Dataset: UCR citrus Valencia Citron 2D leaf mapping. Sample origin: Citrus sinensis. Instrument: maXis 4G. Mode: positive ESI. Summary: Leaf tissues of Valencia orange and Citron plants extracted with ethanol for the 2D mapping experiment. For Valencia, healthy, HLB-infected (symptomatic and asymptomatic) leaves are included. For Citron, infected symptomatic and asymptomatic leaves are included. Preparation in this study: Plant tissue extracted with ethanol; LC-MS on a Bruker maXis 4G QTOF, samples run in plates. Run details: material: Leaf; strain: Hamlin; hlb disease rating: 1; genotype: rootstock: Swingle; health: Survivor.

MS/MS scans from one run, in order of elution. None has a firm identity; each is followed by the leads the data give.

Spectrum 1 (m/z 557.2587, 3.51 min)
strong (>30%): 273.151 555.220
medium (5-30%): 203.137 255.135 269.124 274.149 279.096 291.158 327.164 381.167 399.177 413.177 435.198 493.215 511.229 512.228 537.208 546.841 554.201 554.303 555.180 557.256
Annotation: Ion formula C27H41O12+; adduct and structure open. This scan alone may not settle the call.

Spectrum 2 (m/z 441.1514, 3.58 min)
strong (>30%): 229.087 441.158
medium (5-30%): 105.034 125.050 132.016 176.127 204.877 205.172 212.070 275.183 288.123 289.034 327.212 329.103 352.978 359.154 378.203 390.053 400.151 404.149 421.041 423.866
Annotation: Best ion formula, uncertain: C22H26NaO8+. Another ion of the same compound would help confirm this.

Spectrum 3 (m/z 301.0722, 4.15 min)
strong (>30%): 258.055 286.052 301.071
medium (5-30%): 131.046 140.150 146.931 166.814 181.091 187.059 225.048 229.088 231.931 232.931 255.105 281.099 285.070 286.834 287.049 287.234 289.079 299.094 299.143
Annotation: Best ion formula, uncertain: C16H13O6+.

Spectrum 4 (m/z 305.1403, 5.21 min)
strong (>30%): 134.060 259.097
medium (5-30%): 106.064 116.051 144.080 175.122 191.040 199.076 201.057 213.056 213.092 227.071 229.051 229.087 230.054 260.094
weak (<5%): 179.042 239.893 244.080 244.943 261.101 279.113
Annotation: C17H21O5+; most likely C17H20O5 as [M+H]+. No structure assigned. Much of the strong signal is not assigned to this ion.

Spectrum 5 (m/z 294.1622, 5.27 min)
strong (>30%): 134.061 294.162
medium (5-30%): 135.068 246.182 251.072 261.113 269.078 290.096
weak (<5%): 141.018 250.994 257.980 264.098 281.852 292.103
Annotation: [M+H]+ of C18H19N3O, probably N-[2-(1H-indol-3-yl)ethyl]-2-(methylamino)benzamide, CNc1ccccc1C(=O)NCCc1c[nH]c2ccccc12. Class: Indoles and derivatives. This scan alone may not settle the call.
Assigned peaks: 294.162 C18H20N3O+ precursor | 134.061 C8H8NO+ (C10H12N2 lost)
Structure candidates for C18H19N3O [M+H]+, most likely first: N-[2-(1H-indol-3-yl)ethyl]-2-(methylamino)benzamide, CNc1ccccc1C(=O)NCCc1c[nH]c2ccccc12 (72%) | none of these (28%)

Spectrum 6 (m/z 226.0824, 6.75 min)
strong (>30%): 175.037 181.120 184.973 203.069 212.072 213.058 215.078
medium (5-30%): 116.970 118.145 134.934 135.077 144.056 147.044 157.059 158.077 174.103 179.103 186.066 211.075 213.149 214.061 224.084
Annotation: Formula: undetermined. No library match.

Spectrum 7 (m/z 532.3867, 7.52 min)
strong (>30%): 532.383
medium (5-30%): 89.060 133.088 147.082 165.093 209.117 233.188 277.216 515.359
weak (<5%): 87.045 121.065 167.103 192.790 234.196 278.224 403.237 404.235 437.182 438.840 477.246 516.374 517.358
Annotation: Best ion formula, uncertain: C28H54NO8+. This scan alone may not settle the call.
Assigned peaks: 532.383 C28H54NO8+ precursor | 515.359 C28H51O8+ (NH3 lost) | 403.237 C20H35O8+ (C8H19N lost) | 277.216 C18H29O2+ | 209.117 C12H17O3+ | 165.093 C10H13O2+ | 147.082 C10H11O+ | 121.065 C8H9O+ | 87.045 C4H7O2+
Structure candidates for C28H50O8 [M+NH4]+, most likely first: CC(C)(C)CC(C)(C)c1ccc(OCCOCCOCCOCCOCCOCCOCCO)cc1 (13%) | CCCCCCCCc1ccc(OCCOCCOCCOCCOCCOCCOCCO)cc1 (4%) | none of these (83%)

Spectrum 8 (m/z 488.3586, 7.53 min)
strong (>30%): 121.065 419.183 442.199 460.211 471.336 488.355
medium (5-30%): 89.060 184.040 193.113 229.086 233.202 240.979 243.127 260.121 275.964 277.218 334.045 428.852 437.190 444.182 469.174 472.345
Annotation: Neutral losses: NH3 to 471.336. By mass alone: 89.060 C4H9O2+. Formula: undetermined. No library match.

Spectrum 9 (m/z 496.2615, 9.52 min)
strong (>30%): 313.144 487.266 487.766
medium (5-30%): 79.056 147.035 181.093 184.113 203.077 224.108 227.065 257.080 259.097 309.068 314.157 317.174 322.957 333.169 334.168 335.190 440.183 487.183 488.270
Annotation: By mass alone: 79.056 C6H7+. Formula: undetermined. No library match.

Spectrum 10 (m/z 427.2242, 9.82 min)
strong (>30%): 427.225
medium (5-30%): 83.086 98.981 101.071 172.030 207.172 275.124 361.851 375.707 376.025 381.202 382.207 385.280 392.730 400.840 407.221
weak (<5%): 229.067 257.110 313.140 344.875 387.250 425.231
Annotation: Neutral losses: HF to 407.221, CH3NO to 382.207. By mass alone: 101.071 C4H9N2O+, 83.086 C6H11+. Formula: undetermined. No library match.

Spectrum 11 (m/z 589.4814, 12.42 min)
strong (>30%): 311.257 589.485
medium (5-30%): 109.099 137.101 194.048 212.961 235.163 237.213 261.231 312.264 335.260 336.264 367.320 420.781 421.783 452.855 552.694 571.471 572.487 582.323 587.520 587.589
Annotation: Best ion formula, uncertain: C37H65O5+. Much of the strong signal is not assigned to this ion.

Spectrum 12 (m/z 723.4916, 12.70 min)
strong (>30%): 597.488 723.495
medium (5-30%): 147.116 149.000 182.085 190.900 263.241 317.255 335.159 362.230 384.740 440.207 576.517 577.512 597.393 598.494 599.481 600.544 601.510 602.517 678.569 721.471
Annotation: Tentatively 1-palmitoyl-2-linoleoyl-glycero-3-phosphoethanol, CCCCCC=CCC=CCCCCCCCC(=O)OC(COC(=O)CCCCCCCCCCCCCCC)COP(=O)(O)OCC or a related isomer (C39H73O8P, [M+Na]+). This scan alone may not settle the call.
Structure candidates for C39H73O8P [M+Na]+, most likely first: 1-palmitoyl-2-linoleoyl-glycero-3-phosphoethanol, CCCCCC=CCC=CCCCCCCCC(=O)OC(COC(=O)CCCCCCCCCCCCCCC)COP(=O)(O)OCC (11%) | none of these (89%)

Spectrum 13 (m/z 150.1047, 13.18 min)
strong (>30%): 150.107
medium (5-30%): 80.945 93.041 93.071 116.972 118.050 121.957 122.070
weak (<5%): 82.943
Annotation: By mass alone: 93.071 C7H9+. Formula: undetermined. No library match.

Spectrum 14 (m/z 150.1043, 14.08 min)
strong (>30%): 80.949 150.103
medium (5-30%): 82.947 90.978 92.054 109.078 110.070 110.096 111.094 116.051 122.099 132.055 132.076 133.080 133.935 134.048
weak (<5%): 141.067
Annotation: By mass alone: 109.078 C6H9N2+. Formula: undetermined. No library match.
